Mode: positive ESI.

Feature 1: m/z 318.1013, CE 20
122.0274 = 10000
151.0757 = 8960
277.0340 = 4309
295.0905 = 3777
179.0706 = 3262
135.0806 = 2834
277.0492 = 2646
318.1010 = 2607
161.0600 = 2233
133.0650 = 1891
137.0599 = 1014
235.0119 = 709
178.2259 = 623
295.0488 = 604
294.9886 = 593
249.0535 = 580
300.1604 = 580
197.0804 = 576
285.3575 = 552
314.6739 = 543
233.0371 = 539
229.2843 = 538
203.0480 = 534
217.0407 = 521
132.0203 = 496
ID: Small ions: 151.0757 C9H11O2+, 137.0599 C8H9O2+, 135.0806 C9H11O+. No formula scored well. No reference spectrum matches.

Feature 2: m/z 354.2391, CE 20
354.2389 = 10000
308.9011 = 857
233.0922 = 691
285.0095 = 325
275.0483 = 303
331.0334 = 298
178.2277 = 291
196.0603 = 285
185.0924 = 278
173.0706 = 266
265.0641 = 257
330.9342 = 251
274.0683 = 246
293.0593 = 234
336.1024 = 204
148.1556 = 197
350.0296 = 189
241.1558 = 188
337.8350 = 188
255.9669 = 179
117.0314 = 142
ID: Best ion formula, uncertain: C18H32N3O4+. This scan alone may not settle the call.

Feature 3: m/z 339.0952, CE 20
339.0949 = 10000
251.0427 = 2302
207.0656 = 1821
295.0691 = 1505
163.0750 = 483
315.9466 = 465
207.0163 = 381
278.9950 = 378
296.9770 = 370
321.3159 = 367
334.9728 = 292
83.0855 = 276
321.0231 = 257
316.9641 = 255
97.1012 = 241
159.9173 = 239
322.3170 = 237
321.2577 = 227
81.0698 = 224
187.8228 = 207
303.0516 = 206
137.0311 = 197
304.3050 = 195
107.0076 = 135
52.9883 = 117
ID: Small ions: 97.1012 C7H13+, 83.0855 C6H11+, 81.0698 C6H9+. No formula scored well. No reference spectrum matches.

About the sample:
Study organism: Homo sapiens
Project: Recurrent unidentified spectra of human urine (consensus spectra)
